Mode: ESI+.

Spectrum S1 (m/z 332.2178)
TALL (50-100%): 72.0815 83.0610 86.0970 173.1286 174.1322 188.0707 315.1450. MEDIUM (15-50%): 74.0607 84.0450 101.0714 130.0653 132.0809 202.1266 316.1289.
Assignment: Ion C15H30N3O5+, likely [M+H]+ of C15H29N3O5; structure open. Confidence 0.71. It comes off at 464 s.
Peak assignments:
  72.0815 C4H10N+
  74.0607 C3H8NO+
  83.0610 C4H7N2+
  84.0450 C4H6NO+
  86.0970 C5H12N+
  101.0714 C4H9N2O+
  130.0653 C9H8N+
  132.0809 C9H10N+
  173.1286 C8H17N2O2+
Ranked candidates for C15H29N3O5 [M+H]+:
  Thr-Val-Leu, CC(C)CC(NC(=O)C(NC(=O)C(N)C(C)O)C(C)C)C(=O)O 0.14
  Thr-Val-Ile, CCC(C)C(NC(=O)C(NC(=O)C(N)C(C)O)C(C)C)C(=O)O 0.09
  Leu-Thr-Val, CC(C)CC(N)C(=O)NC(C(=O)NC(C(=O)O)C(C)C)C(C)O 0.07
  Ile-Thr-Val, CCC(C)C(N)C(=O)NC(C(=O)NC(C(=O)O)C(C)C)C(C)O 0.06
  not listed 0.64

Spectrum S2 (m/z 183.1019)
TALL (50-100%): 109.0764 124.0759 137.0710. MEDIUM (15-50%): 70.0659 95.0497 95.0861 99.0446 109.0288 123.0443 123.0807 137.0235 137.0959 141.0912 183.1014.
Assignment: Mass differences fit C2H2O to 141.0912, CH2O2 to 137.0959, C2H4O2 to 123.0807. Fragments with one fitting formula: 141.0912 C8H13O2+, 137.0710 C7H9N2O+, 124.0759 C7H10NO+, 123.0807 C8H11O+, 123.0443 C7H7O2+, 109.0764 C6H9N2+, 109.0288 C6H5O2+, 99.0446 C5H7O2+, 95.0861 C7H11+, 95.0497 C6H7O+. No formula scored well. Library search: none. It comes off at 469 s.

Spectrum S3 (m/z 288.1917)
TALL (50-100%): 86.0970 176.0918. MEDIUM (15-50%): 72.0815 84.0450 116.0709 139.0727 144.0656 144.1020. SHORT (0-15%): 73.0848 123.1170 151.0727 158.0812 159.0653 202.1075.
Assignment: Ion formula probably C13H26N3O4+. This scan alone may not settle the call. Confidence 0.90. It comes off at 467 s.
Peak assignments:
  72.0815 C4H10N+
  84.0450 C4H6NO+
  86.0970 C5H12N+
  116.0709 C5H10NO2+
  123.1170 C9H15+
  139.0727 C3H11N2O4+
  144.0656 C6H10NO3+
  144.1020 C7H14NO2+
  151.0727 C4H11N2O4+
  158.0812 C7H12NO3+
  159.0653 C7H11O4+
  176.0918 C7H14NO4+
  202.1075 C9H16NO4+ (loss of C4H10N2)

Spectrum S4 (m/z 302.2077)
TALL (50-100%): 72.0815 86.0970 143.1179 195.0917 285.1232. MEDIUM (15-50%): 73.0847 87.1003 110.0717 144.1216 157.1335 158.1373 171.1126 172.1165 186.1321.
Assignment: Ion C14H28N3O4+, likely [M+H]+ of C14H27N3O4; structure open. Much of the strong signal is not assigned to this ion. It comes off at 465 s.

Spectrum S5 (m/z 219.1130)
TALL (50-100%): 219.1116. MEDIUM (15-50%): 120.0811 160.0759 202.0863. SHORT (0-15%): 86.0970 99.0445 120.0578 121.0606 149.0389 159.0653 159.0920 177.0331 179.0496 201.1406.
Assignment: Mass differences fit NH3 to 202.0863, C2H4O2 to 159.0920. Formula candidates: C12H15N2O2+, score 0.94. The first would be C12H14N2O2 as [M+H]+. Under C12H15N2O2+: assigned ions: 202.0863 C12H12NO2+, 160.0759 C10H10NO+, 159.0920 C10H11N2+, 120.0811 C8H10N+, 99.0445 C5H7O2+. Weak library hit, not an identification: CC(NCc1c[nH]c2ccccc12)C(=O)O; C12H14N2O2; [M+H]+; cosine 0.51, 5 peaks. It comes off at 478 s.

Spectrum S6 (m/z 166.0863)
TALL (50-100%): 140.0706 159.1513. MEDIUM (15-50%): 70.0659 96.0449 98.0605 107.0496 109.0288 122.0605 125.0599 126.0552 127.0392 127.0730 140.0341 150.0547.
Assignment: Ion formula probably C9H12NO2+. Confidence 0.86. It comes off at 468 s.
Peak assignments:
  70.0659 C4H8N+ (loss of C5H4O2)
  96.0449 C5H6NO+ (loss of C4H6O)
  98.0605 C5H8NO+ (loss of C4H4O)
  107.0496 C7H7O+ (loss of C2H5NO)
  109.0288 C6H5O2+ (loss of C3H7N)
  122.0605 C7H8NO+ (loss of C2H4O)
  125.0599 C7H9O2+ (loss of C2H3N)
  126.0552 C6H8NO2+ (loss of C3H4)
  140.0706 C7H10NO2+ (loss of C2H2)
  150.0547 C8H8NO2+ (loss of CH4)

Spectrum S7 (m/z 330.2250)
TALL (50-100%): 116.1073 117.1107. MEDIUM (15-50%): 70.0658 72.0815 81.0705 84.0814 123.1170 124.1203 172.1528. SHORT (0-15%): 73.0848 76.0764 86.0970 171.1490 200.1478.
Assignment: Fragments with one fitting formula: 123.1170 C9H15+, 116.1073 C6H14NO+, 86.0970 C5H12N+, 84.0814 C5H10N+, 81.0705 C6H9+, 76.0764 C3H10NO+. Often a marker: 84.0814 (lysine or pipecolate immonium); isomers are possible. No formula scored well. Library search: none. It comes off at 477 s.

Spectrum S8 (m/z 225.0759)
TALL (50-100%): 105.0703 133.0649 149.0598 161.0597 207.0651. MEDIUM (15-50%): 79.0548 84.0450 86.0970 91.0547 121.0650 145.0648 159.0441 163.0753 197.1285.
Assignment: Mass differences fit H2O to 207.0651, CH2O2 + H2O to 161.0597. Fragments with one fitting formula: 145.0648 C10H9O+, 133.0649 C9H9O+, 121.0650 C8H9O+, 105.0703 C8H9+, 91.0547 C7H7+, 84.0450 C4H6NO+, 79.0548 C6H7+. Often a marker: 91.0547 (benzyl or tropylium), 84.0450 (glutamate or glutamine fragment); isomers are possible. No formula scored well. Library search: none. It comes off at 470 s.

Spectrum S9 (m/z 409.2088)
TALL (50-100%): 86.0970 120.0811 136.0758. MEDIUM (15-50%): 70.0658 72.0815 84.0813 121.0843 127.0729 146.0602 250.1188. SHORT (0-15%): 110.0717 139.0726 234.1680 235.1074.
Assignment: [M+H]+ of C19H28N4O6; a weak lead is Leu-Tyr-Asn, CC(C)CC(N)C(=O)NC(Cc1ccc(O)cc1)C(=O)NC(CC(N)=O)C(=O)O or something close to it. Likely class: Polypeptides. Confidence 0.51. It comes off at 469 s.
Peak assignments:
  70.0658 C4H8N+
  72.0815 C4H10N+
  84.0813 C5H10N+
  86.0970 C5H12N+
  110.0717 C5H8N3+
  120.0811 C8H10N+
  136.0758 C8H10NO+
  139.0726 C3H11N2O4+
  146.0602 C9H8NO+
  250.1188 C12H16N3O3+

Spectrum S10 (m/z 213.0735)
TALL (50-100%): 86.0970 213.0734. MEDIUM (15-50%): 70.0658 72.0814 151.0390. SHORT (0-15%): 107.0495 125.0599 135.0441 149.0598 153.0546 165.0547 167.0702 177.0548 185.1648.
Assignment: Fragments with one fitting formula: 70.0658 C4H8N+. Often a marker: 70.0658 (proline immonium); isomers are possible. No formula scored well. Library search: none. It comes off at 468 s.

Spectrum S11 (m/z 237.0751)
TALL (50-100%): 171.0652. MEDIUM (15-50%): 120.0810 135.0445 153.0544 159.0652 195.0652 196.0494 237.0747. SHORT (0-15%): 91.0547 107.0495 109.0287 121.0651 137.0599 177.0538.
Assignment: Mass differences fit C2H2O to 195.0652, C2H4O2 to 177.0538. Formula candidates: C12H13O5+, score 0.77. The first would be C12H12O5 as [M+H]+. Under C12H13O5+: fragments: 195.0652 C10H11O4+, 171.0652 C8H11O4+, 153.0544 C8H9O3+, 137.0599 C8H9O2+, 135.0445 C8H7O2+, 121.0651 C8H9O+, 109.0287 C6H5O2+, 107.0495 C7H7O+, 91.0547 C7H7+. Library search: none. It comes off at 476 s.

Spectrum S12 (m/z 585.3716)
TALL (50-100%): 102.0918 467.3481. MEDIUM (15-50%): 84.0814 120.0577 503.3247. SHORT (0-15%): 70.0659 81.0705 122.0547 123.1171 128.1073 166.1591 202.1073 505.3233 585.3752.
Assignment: Fragments with one fitting formula: 166.1591 C11H20N+, 123.1171 C9H15+, 102.0918 C5H12NO+, 84.0814 C5H10N+, 81.0705 C6H9+. Often a marker: 84.0814 (lysine or pipecolate immonium); isomers are possible. No formula scored well. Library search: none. It comes off at 459 s.

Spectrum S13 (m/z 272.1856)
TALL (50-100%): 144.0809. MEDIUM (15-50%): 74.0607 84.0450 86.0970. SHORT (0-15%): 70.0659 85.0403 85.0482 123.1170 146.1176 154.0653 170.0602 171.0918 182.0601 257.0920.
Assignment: Ion C14H26NO4+, likely [M+H]+ of C14H25NO4; structure open. Confidence 0.82. It comes off at 467 s.
Peak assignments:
  70.0659 C4H8N+
  74.0607 C3H8NO+
  84.0450 C4H6NO+
  86.0970 C5H12N+
  123.1170 C9H15+
  144.0809 C10H10N+
  146.1176 C7H16NO2+

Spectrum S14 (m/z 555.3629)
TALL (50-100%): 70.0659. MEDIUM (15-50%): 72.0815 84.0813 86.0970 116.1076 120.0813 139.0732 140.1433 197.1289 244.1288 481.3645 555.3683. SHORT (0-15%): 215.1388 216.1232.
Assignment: Ion C29H51N2O8+, likely [M+H]+ of C29H50N2O8; structure open. This scan alone may not settle the call. Confidence 0.79. It comes off at 471 s.
Peak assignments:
  70.0659 C4H8N+
  72.0815 C4H10N+
  84.0813 C5H10N+
  86.0970 C5H12N+
  116.1076 C6H14NO+
  120.0813 C8H10N+
  140.1433 C9H18N+
  197.1289 C10H17N2O2+
  215.1388 C10H19N2O3+
  216.1232 C10H18NO4+
  481.3645 C27H49N2O5+ (loss of C2H2O3)
  555.3683 precursor

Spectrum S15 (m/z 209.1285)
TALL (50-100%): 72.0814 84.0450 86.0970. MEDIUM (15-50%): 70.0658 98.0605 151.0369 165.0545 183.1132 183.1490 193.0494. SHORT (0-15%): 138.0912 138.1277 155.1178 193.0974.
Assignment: Ion formula probably C11H17N2O2+. Confidence 0.86. It comes off at 478 s.
Peak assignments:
  70.0658 C4H8N+
  72.0814 C4H10N+
  84.0450 C4H6NO+
  86.0970 C5H12N+
  98.0605 C5H8NO+
  138.0912 C8H12NO+ (loss of C3H5NO)
  138.1277 C9H16N+ (loss of C2HNO2)
  155.1178 C8H15N2O+ (loss of C3H2O)
  183.1132 C9H15N2O2+ (loss of C2H2)
  193.0974 C10H13N2O2+ (loss of CH4)

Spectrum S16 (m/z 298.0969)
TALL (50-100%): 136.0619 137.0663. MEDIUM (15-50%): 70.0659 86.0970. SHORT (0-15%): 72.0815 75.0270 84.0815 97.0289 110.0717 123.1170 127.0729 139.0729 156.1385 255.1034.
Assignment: [M+H]+ of C11H15N5O3S, probably 5'-methylthioadenosine, CSCC1OC(n2cnc3c(N)ncnc32)C(O)C1O. Likely class: 5'-deoxyribonucleosides. Confidence 0.84. It comes off at 460 s.
Peak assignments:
  70.0659 C4H8N+
  72.0815 C4H10N+
  75.0270 C3H7S+
  84.0815 C5H10N+
  86.0970 C5H12N+
  110.0717 C5H8N3+
  136.0619 C5H6N5+ protonated adenine
Ranked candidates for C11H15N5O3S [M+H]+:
  5'-methylthioadenosine, CSCC1OC(n2cnc3c(N)ncnc32)C(O)C1O 0.84
  not listed 0.16

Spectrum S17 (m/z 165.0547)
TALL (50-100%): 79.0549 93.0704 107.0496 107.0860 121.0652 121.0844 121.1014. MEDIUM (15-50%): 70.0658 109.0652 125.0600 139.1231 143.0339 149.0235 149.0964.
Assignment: Mass differences fit CO2 to 121.0652, C3H2O3 to 79.0549. Fragments with one fitting formula: 125.0600 C7H9O2+, 121.0652 C8H9O+, 109.0652 C7H9O+, 107.0496 C7H7O+, 93.0704 C7H9+, 79.0549 C6H7+. No formula scored well. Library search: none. It comes off at 478 s.

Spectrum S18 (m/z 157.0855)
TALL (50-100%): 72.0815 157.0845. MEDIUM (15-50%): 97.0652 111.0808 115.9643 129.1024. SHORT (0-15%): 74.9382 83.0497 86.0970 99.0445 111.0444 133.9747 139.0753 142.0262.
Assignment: Mass differences fit H2O to 139.0753, CH2O2 to 111.0808, C2H6O to 111.0444, C2H4O2 to 97.0652. Fragments with one fitting formula: 111.0808 C7H11O+, 111.0444 C6H7O2+, 99.0445 C5H7O2+, 97.0652 C6H9O+, 83.0497 C5H7O+. No formula scored well. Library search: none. It comes off at 476 s.

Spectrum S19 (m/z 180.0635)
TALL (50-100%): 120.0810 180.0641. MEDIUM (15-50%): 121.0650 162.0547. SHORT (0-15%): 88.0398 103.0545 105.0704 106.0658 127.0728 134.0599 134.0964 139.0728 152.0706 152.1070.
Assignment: Ion formula probably C7H11NNaO3+. Another ion of the same compound would help confirm this. Much of the strong signal is not assigned to this ion. It comes off at 465 s.

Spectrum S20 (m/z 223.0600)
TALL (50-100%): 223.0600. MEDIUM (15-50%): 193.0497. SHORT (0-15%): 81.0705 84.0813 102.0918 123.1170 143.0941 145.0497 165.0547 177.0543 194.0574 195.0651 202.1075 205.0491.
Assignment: Mass differences fit CO to 195.0651, CH2O to 193.0497, CH2O2 to 177.0543, HPO3 to 143.0941. Fragments with one fitting formula: 145.0497 C6H9O4+, 81.0705 C6H9+. No formula scored well. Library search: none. It comes off at 466 s.

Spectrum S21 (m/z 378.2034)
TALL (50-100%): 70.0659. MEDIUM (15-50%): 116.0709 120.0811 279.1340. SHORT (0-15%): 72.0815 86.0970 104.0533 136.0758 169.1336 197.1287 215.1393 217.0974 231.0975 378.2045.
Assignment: [M+H]+ of C19H27N3O5; a weak lead is Tyr-Val-Pro, CC(C)C(NC(=O)C(N)Cc1ccc(O)cc1)C(=O)N1CCCC1C(=O)O or something close to it. Likely class: Carboxylic acids and derivatives. This scan alone may not settle the call. Confidence 0.50. It comes off at 460 s.
Peak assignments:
  70.0659 C4H8N+
  72.0815 C4H10N+
  86.0970 C5H12N+
  116.0709 C5H10NO2+
  120.0811 C8H10N+
  136.0758 C8H10NO+
  169.1336 C9H17N2O+
  197.1287 C10H17N2O2+
  215.1393 C10H19N2O3+
  231.0975 C9H15N2O5+
  279.1340 C14H19N2O4+ (loss of C5H9NO)
  378.2045 precursor
Ranked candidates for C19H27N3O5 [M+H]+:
  Val-Tyr-Pro, CC(C)C(N)C(=O)NC(Cc1ccc(O)cc1)C(=O)N1CCCC1C(=O)O 0.22
  Tyr-Val-Pro, CC(C)C(NC(=O)C(N)Cc1ccc(O)cc1)C(=O)N1CCCC1C(=O)O 0.16
  not listed 0.62

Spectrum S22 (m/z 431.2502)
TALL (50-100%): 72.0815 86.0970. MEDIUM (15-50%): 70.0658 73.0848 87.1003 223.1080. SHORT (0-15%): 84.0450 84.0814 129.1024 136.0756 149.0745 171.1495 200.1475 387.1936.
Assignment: [M+H]+ of C19H34N4O7; a weak lead is CCC(C)C(N)C(=O)NC(C)C(=O)NC(C(=O)NC(CCC(=O)O)C(=O)O)C(C)C or something close to it. This scan alone may not settle the call. Confidence 0.51. It comes off at 460 s.
Peak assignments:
  70.0658 C4H8N+
  72.0815 C4H10N+
  84.0450 C4H6NO+
  84.0814 C5H10N+
  86.0970 C5H12N+
  129.1024 C6H13N2O+
  136.0756 C8H10NO+
  171.1495 C9H19N2O+
  223.1080 C11H15N2O3+

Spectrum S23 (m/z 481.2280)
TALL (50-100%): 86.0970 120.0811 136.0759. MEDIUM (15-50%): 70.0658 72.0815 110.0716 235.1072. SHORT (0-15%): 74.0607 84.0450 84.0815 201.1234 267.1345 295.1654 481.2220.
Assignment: Ion formula probably C22H33N4O8+. This scan alone may not settle the call. Confidence 0.73. It comes off at 473 s.
Peak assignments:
  70.0658 C4H8N+
  72.0815 C4H10N+
  74.0607 C3H8NO+
  84.0450 C4H6NO+
  84.0815 C5H10N+
  86.0970 C5H12N+
  110.0716 C5H8N3+
  120.0811 C8H10N+
  136.0759 C8H10NO+
  201.1234 C9H17N2O3+
  267.1345 C13H19N2O4+
  295.1654 C15H23N2O4+
Ranked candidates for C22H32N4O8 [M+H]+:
  CC(C)CC(N)C(=O)NCC(=O)NC(CCC(=O)O)C(=O)NC(Cc1ccc(O)cc1)C(=O)O (in silico) 0.08
  CCC(C)C(N)C(=O)NCC(=O)NC(CCC(=O)O)C(=O)NC(Cc1ccc(O)cc1)C(=O)O (in silico) 0.03
  not listed 0.89

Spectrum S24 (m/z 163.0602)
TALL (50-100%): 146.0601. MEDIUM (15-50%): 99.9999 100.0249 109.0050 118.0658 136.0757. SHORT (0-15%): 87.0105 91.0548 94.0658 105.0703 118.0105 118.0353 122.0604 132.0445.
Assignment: Ion formula probably C6H11O5+. Much of the strong signal is not assigned to this ion. It comes off at 462 s.

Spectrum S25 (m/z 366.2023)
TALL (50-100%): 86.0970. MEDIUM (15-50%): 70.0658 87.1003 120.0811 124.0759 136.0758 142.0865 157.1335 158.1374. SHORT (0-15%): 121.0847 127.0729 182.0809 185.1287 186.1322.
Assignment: Ion C18H28N3O5+, likely [M+H]+ of C18H27N3O5; structure open. Confidence 0.76. It comes off at 464 s.
Peak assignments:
  70.0658 C4H8N+
  86.0970 C5H12N+
  120.0811 C8H10N+
  124.0759 C7H10NO+
  136.0758 C8H10NO+
  142.0865 C7H12NO2+
  157.1335 C8H17N2O+
  182.0809 C9H12NO3+
  185.1287 C9H17N2O2+
Ranked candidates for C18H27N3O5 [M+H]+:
  Ala-Leu-Tyr, CC(C)CC(NC(=O)C(C)N)C(=O)NC(Cc1ccc(O)cc1)C(=O)O 0.08
  Leu-Ala-Tyr, CC(C)CC(N)C(=O)NC(C)C(=O)NC(Cc1ccc(O)cc1)C(=O)O 0.05
  Ile-Ala-Tyr, CCC(C)C(N)C(=O)NC(C)C(=O)NC(Cc1ccc(O)cc1)C(=O)O 0.05
  not listed 0.82

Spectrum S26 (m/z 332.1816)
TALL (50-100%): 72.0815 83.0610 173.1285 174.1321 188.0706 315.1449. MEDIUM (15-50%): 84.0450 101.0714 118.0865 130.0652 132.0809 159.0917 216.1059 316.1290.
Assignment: Ion C14H26N3O6+, likely [M+H]+ of C14H25N3O6; structure open. This scan alone may not settle the call. Confidence 0.71. It comes off at 463 s.
Peak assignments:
  72.0815 C4H10N+
  83.0610 C4H7N2+
  84.0450 C4H6NO+
  101.0714 C4H9N2O+
  118.0865 C5H12NO2+
  130.0652 C9H8N+
  132.0809 C9H10N+
  159.0917 C10H11N2+
  173.1285 C8H17N2O2+
  188.0706 C11H10NO2+

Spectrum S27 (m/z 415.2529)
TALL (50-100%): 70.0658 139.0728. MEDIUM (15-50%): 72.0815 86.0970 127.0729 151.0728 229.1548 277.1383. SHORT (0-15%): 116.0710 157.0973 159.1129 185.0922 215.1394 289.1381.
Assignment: Fragments with one fitting formula: 159.1129 C7H15N2O2+, 157.0973 C7H13N2O2+, 116.0710 C5H10NO2+, 86.0970 C5H12N+. Often a marker: 86.0970 (leucine or isoleucine immonium); isomers are possible. No formula scored well. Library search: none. It comes off at 471 s.

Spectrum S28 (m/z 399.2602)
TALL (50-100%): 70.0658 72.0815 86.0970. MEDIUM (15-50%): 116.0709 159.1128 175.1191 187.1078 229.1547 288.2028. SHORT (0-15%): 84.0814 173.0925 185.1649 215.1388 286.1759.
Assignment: Ion C19H35N4O5+, likely [M+H]+ of C19H34N4O5; structure open. This scan alone may not settle the call. Confidence 0.76. It comes off at 462 s.
Peak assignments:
  70.0658 C4H8N+
  72.0815 C4H10N+
  84.0814 C5H10N+
  86.0970 C5H12N+
  116.0709 C5H10NO2+
  159.1128 C7H15N2O2+
  173.0925 C7H13N2O3+
  175.1191 C6H15N4O2+
  185.1649 C10H21N2O+
  187.1078 C8H15N2O3+
  215.1388 C10H19N2O3+
  229.1547 C11H21N2O3+

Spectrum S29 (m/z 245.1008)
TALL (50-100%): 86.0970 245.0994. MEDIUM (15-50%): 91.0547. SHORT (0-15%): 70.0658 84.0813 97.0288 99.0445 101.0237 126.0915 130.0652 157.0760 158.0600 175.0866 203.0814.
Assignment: Fragments with one fitting formula: 126.0915 C7H12NO+, 99.0445 C5H7O2+, 91.0547 C7H7+, 86.0970 C5H12N+, 84.0813 C5H10N+. Often a marker: 91.0547 (benzyl or tropylium), 86.0970 (leucine or isoleucine immonium); isomers are possible. No formula scored well. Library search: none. It comes off at 474 s.

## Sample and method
Organism listed for the study: Streptomyces
Mass spectrometer: Q Exactive
Study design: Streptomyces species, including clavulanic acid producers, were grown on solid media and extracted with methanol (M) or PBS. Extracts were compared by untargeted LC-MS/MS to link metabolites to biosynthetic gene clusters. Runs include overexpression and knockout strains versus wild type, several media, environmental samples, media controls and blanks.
Extract: methanol
Study: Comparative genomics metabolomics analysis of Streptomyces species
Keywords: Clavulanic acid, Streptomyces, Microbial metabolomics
